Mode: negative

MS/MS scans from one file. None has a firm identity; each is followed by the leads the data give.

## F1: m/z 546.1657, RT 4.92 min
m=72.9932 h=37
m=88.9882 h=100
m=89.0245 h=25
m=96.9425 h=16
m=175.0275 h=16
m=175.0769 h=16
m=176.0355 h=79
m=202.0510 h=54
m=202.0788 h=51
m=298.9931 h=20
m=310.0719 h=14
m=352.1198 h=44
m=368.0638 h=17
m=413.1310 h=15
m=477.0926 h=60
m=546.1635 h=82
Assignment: Low-mass fragments fit 89.0245 C3H5O3-, 72.9932 C2HO3-. Possible markers: 89.0245 (lactate).

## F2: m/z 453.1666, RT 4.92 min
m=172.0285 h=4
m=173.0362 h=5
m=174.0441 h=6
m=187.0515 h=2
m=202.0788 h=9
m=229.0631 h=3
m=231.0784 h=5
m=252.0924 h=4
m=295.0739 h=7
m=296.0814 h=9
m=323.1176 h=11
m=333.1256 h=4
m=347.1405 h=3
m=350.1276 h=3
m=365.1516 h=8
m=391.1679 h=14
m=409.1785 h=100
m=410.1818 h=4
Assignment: Likely formula C24H26N2O7 ([M-H]-, ion C24H25N2O7-).

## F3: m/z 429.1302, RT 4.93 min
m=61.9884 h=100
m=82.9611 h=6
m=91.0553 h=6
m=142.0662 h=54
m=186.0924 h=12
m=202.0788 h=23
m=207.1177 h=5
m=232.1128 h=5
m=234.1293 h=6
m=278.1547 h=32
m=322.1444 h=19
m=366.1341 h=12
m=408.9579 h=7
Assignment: Candidate ion formulas, none certain: C21H21N2O8-, score 0.82. Assuming C21H21N2O8-: peaks explained: 322.1444 C20H20NO3-, 278.1547 C19H20NO-, 234.1293 C17H16N-, 232.1128 C17H14N-, 207.1177 C16H15-, 186.0924 C12H12NO-, 142.0662 C10H8N-, 91.0553 C7H7-.

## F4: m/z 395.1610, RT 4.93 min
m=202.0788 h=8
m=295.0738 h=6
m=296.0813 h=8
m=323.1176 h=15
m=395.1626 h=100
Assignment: Best ion formula, uncertain: C22H23N2O5-.

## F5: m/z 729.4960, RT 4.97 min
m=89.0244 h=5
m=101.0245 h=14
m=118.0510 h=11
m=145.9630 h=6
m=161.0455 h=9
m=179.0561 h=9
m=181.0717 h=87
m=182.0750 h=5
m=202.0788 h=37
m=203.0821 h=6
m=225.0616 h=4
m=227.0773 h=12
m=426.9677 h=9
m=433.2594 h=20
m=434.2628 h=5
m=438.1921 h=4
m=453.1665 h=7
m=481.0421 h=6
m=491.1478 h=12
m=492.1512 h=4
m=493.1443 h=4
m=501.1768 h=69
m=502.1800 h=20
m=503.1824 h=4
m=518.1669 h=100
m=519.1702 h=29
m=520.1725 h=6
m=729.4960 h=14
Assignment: Composition C35H66N7O9-; not identified further. The selected precursor is its M+1 isotope peak.

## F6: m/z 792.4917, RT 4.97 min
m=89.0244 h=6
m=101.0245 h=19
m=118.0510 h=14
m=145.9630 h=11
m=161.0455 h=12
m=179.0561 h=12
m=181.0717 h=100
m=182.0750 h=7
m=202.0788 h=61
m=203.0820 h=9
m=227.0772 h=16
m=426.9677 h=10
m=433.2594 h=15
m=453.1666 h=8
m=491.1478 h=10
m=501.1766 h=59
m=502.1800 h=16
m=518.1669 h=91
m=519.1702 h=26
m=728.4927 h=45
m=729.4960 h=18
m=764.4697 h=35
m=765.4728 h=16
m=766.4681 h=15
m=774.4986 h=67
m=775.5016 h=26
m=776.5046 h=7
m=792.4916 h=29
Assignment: Low-mass fragments fit 161.0455 C6H9O5-, 118.0510 C4H8NO3-, 101.0245 C4H5O3-, 89.0244 C3H5O3-.

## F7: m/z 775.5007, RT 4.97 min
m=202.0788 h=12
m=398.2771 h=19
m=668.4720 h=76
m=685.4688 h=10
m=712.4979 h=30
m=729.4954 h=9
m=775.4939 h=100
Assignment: Composition C36H68N7O11-; not identified further. The selected precursor is its M+1 isotope peak.

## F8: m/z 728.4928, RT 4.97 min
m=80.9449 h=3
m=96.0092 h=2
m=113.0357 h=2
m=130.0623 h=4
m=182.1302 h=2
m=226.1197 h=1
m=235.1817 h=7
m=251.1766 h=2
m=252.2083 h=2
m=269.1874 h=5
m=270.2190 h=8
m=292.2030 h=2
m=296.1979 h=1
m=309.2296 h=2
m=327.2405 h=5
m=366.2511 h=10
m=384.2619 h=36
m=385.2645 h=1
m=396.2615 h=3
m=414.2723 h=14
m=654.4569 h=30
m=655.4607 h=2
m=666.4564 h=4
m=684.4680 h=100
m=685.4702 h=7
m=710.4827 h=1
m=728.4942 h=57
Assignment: Composition C35H66N7O9-; not identified further.

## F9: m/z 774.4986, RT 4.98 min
m=384.2614 h=36
m=684.4670 h=100 = C33H62N7O8-
m=728.4937 h=95 = C35H66N7O9-
Assignment: Composition C36H68N7O11-; not identified further.

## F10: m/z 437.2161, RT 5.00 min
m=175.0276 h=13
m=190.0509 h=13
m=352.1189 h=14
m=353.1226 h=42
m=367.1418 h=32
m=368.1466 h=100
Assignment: Composition C26H30NO5-; not identified further. The selected precursor is its M+1 isotope peak.

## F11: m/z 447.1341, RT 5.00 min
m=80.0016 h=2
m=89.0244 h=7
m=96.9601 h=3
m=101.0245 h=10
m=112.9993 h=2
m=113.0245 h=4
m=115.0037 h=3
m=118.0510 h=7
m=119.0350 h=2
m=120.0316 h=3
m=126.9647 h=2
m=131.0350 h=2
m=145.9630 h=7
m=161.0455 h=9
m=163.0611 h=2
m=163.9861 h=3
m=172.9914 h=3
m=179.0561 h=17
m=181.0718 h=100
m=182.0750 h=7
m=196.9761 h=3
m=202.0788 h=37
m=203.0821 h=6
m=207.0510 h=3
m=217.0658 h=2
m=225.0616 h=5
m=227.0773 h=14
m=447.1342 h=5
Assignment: Low-mass fragments fit 161.0455 C6H9O5-, 118.0510 C4H8NO3-, 101.0245 C4H5O3-, 89.0244 C3H5O3-.

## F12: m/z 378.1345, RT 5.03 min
m=176.0352 h=36 = C9H6NO3-
m=202.0788 h=12
m=309.0643 h=100 = C17H11NO5-•
Assignment: Best ion formula, uncertain: C22H20NO5-.

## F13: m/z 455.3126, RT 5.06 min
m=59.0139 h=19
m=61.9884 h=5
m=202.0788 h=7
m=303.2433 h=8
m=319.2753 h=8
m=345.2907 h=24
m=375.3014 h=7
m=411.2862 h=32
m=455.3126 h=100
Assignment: Candidate ion formulas, none certain: C24H43N2O6-, score 0.88. Assuming C24H43N2O6-: fragment formulas: 411.2862 C22H39N2O5-, 375.3014 C23H39N2O2-, 345.2907 C22H37N2O-, 319.2753 C20H35N2O-, 303.2433 C19H31N2O-, 59.0139 C2H3O2-.

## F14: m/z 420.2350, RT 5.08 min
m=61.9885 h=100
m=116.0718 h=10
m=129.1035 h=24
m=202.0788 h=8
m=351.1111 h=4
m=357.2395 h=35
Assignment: Candidate ion formulas, none certain: C18H34N3O8-, score 0.48. Low-mass fragments fit 129.1035 C6H13N2O-, 116.0718 C5H10NO2-.

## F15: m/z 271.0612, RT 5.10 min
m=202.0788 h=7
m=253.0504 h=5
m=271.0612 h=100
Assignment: Composition C15H11O5-; not identified further.

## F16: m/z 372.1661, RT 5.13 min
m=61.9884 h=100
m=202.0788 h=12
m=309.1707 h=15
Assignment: Best ion formula, uncertain: C17H26NO8-.

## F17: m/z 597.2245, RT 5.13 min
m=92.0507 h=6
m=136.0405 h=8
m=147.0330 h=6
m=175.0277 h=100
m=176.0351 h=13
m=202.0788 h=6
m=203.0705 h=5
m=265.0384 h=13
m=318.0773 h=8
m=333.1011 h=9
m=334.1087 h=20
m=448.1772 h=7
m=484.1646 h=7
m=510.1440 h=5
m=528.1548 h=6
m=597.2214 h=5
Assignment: Candidate ion formulas, none certain: C34H33N2O8-, score 0.44. Low-mass fragments fit 92.0507 C6H6N-.

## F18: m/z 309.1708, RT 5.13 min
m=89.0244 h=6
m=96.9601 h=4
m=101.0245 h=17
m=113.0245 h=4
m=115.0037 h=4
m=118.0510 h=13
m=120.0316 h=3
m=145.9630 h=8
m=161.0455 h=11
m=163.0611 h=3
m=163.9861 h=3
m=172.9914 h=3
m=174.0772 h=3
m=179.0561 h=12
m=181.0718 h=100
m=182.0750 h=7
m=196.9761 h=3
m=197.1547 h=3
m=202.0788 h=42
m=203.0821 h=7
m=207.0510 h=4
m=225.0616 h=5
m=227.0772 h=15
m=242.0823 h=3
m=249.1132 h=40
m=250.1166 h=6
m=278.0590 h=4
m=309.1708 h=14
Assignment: Composition C17H25O5-; not identified further. A better scan would help confirm this. Some main peaks are unassigned, so the spectrum may be mixed.

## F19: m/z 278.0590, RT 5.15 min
m=202.0788 h=11
m=227.0588 h=12
m=241.0746 h=5
m=242.0824 h=100 = C14H12NO3-
m=278.0591 h=5 = C14H13ClNO3- (precursor)
Assignment: Likely formula C14H14ClNO3 ([M-H]-, ion C14H13ClNO3-).
